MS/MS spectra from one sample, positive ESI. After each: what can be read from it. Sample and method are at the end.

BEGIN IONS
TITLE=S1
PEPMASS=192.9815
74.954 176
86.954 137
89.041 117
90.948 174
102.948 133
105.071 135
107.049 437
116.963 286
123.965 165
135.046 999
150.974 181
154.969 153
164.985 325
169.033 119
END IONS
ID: Reads as inorganic or metal-containing ion. A better scan would help confirm this. Observed at 137 s.

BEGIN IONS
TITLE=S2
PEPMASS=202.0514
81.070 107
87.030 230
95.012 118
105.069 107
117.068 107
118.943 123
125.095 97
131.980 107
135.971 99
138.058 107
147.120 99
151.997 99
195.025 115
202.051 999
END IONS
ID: No confident formula. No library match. Observed at 158 s.

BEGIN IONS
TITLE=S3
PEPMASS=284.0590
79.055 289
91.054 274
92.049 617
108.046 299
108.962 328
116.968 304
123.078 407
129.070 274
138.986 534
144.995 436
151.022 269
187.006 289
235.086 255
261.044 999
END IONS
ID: No confident formula. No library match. Observed at 159 s.

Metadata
Listed for the study as a whole: Mus musculus, Trypanosoma cruzi
MS platform: maXis
Study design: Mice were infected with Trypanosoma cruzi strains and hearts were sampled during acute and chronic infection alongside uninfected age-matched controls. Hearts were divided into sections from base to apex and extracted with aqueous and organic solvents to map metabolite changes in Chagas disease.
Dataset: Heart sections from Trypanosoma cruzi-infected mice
